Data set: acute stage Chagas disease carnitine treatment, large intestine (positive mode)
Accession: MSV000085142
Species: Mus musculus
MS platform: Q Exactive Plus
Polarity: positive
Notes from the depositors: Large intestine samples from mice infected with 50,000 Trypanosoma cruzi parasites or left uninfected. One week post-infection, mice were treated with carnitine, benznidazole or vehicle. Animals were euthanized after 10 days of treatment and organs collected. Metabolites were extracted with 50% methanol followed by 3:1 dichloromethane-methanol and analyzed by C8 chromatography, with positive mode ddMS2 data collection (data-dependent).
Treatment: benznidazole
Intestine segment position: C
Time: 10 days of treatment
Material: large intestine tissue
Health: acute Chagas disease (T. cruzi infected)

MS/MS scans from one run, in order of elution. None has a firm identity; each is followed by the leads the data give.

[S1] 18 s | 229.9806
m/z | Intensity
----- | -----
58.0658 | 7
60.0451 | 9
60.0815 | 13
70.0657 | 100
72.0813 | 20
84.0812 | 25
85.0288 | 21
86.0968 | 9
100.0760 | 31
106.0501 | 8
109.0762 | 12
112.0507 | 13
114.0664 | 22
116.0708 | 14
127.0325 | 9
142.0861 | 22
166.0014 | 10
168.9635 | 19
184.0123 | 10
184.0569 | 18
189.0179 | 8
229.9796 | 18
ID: Unassigned.

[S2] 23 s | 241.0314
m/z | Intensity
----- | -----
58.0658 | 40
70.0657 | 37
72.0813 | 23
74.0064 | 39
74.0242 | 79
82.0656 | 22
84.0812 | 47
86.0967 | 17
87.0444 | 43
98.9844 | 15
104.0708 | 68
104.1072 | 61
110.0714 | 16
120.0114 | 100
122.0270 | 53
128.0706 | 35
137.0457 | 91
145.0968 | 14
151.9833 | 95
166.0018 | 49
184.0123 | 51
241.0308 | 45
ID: [M+H]+ of C6H12N2O4S2, probably Cystine, NC(CSSCC(N)C(=O)O)C(=O)O. Likely class: Carboxylic acids and derivatives.
Chance of each structure for C6H12N2O4S2 [M+H]+: Cystine, NC(CSSCC(N)C(=O)O)C(=O)O, p=0.82 | NC(CSSCC(N)C(=O)O)OC=O, p=0.03 | other, p=0.15
Annotated peaks: m/z 58.0658 C3H8N+ | m/z 70.0657 C4H8N+ | m/z 72.0813 C4H10N+ | m/z 74.0064 C2H4NS+ | m/z 74.0242 C2H4NO2+ | m/z 82.0656 C5H8N+ | m/z 84.0812 C5H10N+ | m/z 86.0967 C5H12N+ | m/z 87.0444 C4H7O2+ | m/z 104.0708 C4H10NO2+ | m/z 120.0114 C3H6NO2S+ | m/z 122.0270 C3H8NO2S+ | m/z 128.0706 C6H10NO2+ | m/z 137.0457 C5H13S2+ | m/z 145.0968 C6H13N2O2+ (O2S2 lost) | m/z 151.9833 C3H6NO2S2+ (C3H7NO2 lost) | m/z 241.0308 C6H13N2O4S2+ precursor

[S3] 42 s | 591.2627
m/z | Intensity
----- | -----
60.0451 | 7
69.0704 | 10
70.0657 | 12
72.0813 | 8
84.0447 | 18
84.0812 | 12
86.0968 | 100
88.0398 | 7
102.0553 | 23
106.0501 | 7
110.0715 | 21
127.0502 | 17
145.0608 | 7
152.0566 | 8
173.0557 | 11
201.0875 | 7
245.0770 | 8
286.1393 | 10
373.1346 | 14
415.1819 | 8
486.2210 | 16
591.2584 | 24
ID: Fragments with one fitting formula: 173.0557 C6H9N2O4+, 145.0608 C5H9N2O3+, 127.0502 C5H7N2O2+, 110.0715 C5H8N3+, 106.0501 C3H8NO3+, 102.0553 C4H8NO2+, 88.0398 C3H6NO2+, 86.0968 C5H12N+, 84.0812 C5H10N+, 84.0447 C4H6NO+, 72.0813 C4H10N+, 70.0657 C4H8N+, 69.0704 C5H9+, 60.0451 C2H6NO+.

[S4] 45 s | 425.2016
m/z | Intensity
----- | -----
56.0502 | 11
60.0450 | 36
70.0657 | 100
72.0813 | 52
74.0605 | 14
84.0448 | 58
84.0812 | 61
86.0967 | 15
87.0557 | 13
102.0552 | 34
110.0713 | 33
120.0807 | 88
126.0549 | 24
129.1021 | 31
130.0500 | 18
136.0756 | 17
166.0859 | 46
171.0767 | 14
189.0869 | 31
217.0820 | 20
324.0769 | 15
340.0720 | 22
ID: Fragments with one fitting formula: 171.0767 C7H11N2O3+, 130.0500 C5H8NO3+, 120.0807 C8H10N+, 110.0713 C5H8N3+, 102.0552 C4H8NO2+, 87.0557 C3H7N2O+, 86.0967 C5H12N+, 84.0812 C5H10N+, 84.0448 C4H6NO+, 74.0605 C3H8NO+, 72.0813 C4H10N+, 70.0657 C4H8N+, 60.0450 C2H6NO+, 56.0502 C3H6N+.

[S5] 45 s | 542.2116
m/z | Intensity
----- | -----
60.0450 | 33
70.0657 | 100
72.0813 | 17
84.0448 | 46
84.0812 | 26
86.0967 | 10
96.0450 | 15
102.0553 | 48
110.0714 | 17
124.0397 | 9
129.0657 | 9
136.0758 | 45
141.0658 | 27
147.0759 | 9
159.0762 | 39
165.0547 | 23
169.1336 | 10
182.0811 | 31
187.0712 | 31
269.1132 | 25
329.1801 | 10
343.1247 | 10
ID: Fragments with one fitting formula: 159.0762 C6H11N2O3+, 141.0658 C6H9N2O2+, 129.0657 C5H9N2O2+, 124.0397 C6H6NO2+, 110.0714 C5H8N3+, 102.0553 C4H8NO2+, 96.0450 C5H6NO+, 86.0967 C5H12N+, 84.0812 C5H10N+, 84.0448 C4H6NO+, 72.0813 C4H10N+, 70.0657 C4H8N+, 60.0450 C2H6NO+.

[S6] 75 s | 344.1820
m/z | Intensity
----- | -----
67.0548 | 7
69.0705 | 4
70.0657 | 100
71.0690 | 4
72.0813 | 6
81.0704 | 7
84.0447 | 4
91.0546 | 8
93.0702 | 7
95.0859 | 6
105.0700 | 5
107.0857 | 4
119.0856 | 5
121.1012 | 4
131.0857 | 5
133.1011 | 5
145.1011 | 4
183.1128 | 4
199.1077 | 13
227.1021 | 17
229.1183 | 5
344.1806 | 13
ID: [M+H]+ of C15H25N3O6; probably Pro-Glu-Val, CC(C)C(NC(=O)C(CCC(=O)O)NC(=O)C1CCCN1)C(=O)O or a near isomer.
Chance of each structure for C15H25N3O6 [M+H]+: Pro-Glu-Val, CC(C)C(NC(=O)C(CCC(=O)O)NC(=O)C1CCCN1)C(=O)O, p=0.72 | other, p=0.28
Annotated peaks: m/z 67.0548 C5H7+ | m/z 69.0705 C5H9+ | m/z 70.0657 C4H8N+ | m/z 72.0813 C4H10N+ | m/z 81.0704 C6H9+ | m/z 84.0447 C4H6NO+ | m/z 91.0546 C7H7+ | m/z 93.0702 C7H9+ | m/z 95.0859 C7H11+ | m/z 105.0700 C8H9+ | m/z 107.0857 C8H11+ | m/z 119.0856 C9H11+ | m/z 121.1012 C9H13+ | m/z 131.0857 C10H11+ | m/z 133.1011 C10H13+ | m/z 145.1011 C11H13+ | m/z 183.1128 C9H15N2O2+ | m/z 199.1077 C9H15N2O3+ | m/z 227.1021 C10H15N2O4+ | m/z 229.1183 C10H17N2O4+ | m/z 344.1806 C15H26N3O6+ precursor

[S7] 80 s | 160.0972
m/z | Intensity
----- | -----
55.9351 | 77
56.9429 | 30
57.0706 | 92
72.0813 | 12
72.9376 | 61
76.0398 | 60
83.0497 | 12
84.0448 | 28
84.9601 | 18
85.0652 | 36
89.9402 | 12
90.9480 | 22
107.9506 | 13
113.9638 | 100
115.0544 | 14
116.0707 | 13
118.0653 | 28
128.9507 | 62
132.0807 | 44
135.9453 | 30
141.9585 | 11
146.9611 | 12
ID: Ion C7H14NO3+, likely [M+H]+ of C7H13NO3; structure open. Much of the strong signal is not assigned to this ion.

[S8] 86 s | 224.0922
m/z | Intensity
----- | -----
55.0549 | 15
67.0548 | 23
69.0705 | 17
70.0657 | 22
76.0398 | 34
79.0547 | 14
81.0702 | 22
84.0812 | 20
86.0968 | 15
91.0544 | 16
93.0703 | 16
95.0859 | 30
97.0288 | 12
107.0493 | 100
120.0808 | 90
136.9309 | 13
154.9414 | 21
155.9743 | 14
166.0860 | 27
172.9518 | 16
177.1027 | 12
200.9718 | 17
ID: Tentatively 2-[3-(4-hydroxyphenyl)propanoylamino]acetic acid, O=C(O)CNC(=O)CCc1ccc(O)cc1 (C11H13NO4, [M+H]+).
Chance of each structure for C11H13NO4 [M+H]+: 2-[3-(4-hydroxyphenyl)propanoylamino]acetic acid, O=C(O)CNC(=O)CCc1ccc(O)cc1, p=0.66 | other, p=0.34
Annotated peaks: m/z 55.0549 C4H7+ | m/z 67.0548 C5H7+ | m/z 69.0705 C5H9+ | m/z 70.0657 C4H8N+ | m/z 76.0398 C2H6NO2+ | m/z 79.0547 C6H7+ | m/z 81.0702 C6H9+ | m/z 84.0812 C5H10N+ | m/z 91.0544 C7H7+ | m/z 93.0703 C7H9+ | m/z 95.0859 C7H11+ | m/z 97.0288 C5H5O2+ | m/z 107.0493 C7H7O+ | m/z 120.0808 C8H10N+ | m/z 166.0860 C9H12NO2+ (C2H2O2 lost)

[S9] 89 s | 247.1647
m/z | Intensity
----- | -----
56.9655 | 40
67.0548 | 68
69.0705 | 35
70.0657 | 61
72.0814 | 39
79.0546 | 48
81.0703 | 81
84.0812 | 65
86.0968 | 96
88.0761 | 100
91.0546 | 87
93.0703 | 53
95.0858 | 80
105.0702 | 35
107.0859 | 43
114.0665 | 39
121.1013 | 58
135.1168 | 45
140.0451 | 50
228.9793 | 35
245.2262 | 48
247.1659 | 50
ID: Ion formula probably C11H23N2O4+. Another ion of the same compound would help confirm this.
Annotated peaks: m/z 67.0548 C5H7+ | m/z 69.0705 C5H9+ | m/z 70.0657 C4H8N+ | m/z 72.0814 C4H10N+ | m/z 79.0546 C6H7+ | m/z 81.0703 C6H9+ | m/z 84.0812 C5H10N+ | m/z 86.0968 C5H12N+ | m/z 88.0761 C4H10NO+ | m/z 91.0546 C7H7+ | m/z 93.0703 C7H9+ | m/z 95.0858 C7H11+ | m/z 105.0702 C8H9+ | m/z 107.0859 C8H11+ | m/z 121.1013 C9H13+ | m/z 135.1168 C10H15+ | m/z 247.1659 C11H23N2O4+ precursor

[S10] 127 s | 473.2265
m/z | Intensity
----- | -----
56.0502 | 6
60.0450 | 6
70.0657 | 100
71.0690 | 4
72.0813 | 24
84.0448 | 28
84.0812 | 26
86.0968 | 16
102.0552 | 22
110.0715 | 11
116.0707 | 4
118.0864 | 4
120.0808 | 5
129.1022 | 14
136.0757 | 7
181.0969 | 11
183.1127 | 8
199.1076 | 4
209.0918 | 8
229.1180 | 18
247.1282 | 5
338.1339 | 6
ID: Fragments with one fitting formula: 120.0808 C8H10N+, 110.0715 C5H8N3+, 102.0552 C4H8NO2+, 86.0968 C5H12N+, 84.0812 C5H10N+, 84.0448 C4H6NO+, 72.0813 C4H10N+, 70.0657 C4H8N+, 60.0450 C2H6NO+, 56.0502 C3H6N+.

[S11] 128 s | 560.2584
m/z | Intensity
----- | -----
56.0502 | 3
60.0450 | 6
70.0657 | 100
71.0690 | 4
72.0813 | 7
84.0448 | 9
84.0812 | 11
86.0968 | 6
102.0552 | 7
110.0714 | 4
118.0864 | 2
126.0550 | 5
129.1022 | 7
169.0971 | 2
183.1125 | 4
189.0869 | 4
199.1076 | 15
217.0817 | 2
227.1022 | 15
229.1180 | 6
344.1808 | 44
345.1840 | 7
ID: Fragments with one fitting formula: 102.0552 C4H8NO2+, 86.0968 C5H12N+, 84.0812 C5H10N+, 84.0448 C4H6NO+, 72.0813 C4H10N+, 70.0657 C4H8N+, 60.0450 C2H6NO+.

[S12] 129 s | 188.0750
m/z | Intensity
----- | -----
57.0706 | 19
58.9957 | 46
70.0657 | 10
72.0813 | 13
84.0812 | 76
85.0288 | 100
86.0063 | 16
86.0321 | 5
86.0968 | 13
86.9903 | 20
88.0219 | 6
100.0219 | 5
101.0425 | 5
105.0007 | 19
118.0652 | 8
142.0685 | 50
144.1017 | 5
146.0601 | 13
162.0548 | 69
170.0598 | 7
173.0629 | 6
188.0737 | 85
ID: Ion C8H14NO2S+, likely [M+H]+ of C8H13NO2S; structure open. Likely class: Carboxylic acids and derivatives.
Annotated peaks: m/z 57.0706 C4H9+ | m/z 58.9957 C2H3S+ | m/z 70.0657 C4H8N+ | m/z 72.0813 C4H10N+ | m/z 84.0812 C5H10N+ | m/z 85.0288 C4H5O2+ | m/z 86.0063 C3H4NS+ | m/z 86.0968 C5H12N+ | m/z 86.9903 C3H3OS+ | m/z 88.0219 C3H6NS+ | m/z 100.0219 C4H6NS+ (C4H8O2 lost) | m/z 101.0425 C5H9S+ (C3H5NO2 lost) | m/z 105.0007 C3H5O2S+ (C5H9N lost) | m/z 118.0652 C8H8N+ (H6O2S lost) | m/z 142.0685 C7H12NS+ (CH2O2 lost) | m/z 144.1017 C7H14NO2+ (CS lost) | m/z 188.0737 C8H14NO2S+ precursor

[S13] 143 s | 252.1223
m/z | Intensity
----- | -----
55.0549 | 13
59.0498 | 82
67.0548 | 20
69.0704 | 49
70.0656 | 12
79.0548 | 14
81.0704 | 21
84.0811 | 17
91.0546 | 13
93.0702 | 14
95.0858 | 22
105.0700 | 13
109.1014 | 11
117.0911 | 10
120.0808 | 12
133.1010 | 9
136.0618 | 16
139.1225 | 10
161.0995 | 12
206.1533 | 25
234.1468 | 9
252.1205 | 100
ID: Ion formula probably C11H19NNaO4+. Another ion of the same compound would help confirm this.
Annotated peaks: m/z 55.0549 C4H7+ | m/z 59.0498 C3H7O+ | m/z 67.0548 C5H7+ | m/z 69.0704 C5H9+ | m/z 70.0656 C4H8N+ | m/z 79.0548 C6H7+ | m/z 81.0704 C6H9+ | m/z 84.0811 C5H10N+ | m/z 91.0546 C7H7+ | m/z 93.0702 C7H9+ | m/z 95.0858 C7H11+ | m/z 105.0700 C8H9+ | m/z 109.1014 C8H13+ | m/z 117.0911 C6H13O2+ | m/z 120.0808 C8H10N+ | m/z 133.1010 C10H13+ | m/z 252.1205 C11H19NNaO4+ precursor

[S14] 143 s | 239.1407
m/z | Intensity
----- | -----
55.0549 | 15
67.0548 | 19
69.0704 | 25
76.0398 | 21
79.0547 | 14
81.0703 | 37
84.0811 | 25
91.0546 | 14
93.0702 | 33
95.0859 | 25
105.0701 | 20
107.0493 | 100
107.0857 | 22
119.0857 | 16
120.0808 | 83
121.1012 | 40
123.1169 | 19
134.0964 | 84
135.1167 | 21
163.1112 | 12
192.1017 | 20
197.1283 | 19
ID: Fragments with one fitting formula: 135.1167 C10H15+, 134.0964 C9H12N+, 123.1169 C9H15+, 121.1012 C9H13+, 120.0808 C8H10N+, 119.0857 C9H11+, 107.0857 C8H11+, 107.0493 C7H7O+, 105.0701 C8H9+, 95.0859 C7H11+, 93.0702 C7H9+, 91.0546 C7H7+, 84.0811 C5H10N+, 81.0703 C6H9+, 79.0547 C6H7+, 76.0398 C2H6NO2+, 69.0704 C5H9+, 67.0548 C5H7+, 55.0549 C4H7+.

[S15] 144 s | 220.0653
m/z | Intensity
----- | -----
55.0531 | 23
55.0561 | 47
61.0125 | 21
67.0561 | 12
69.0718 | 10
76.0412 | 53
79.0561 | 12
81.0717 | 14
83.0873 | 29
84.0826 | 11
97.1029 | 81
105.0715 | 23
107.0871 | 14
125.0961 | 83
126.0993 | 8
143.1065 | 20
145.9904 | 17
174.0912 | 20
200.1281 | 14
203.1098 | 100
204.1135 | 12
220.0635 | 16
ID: No confident match or formula.
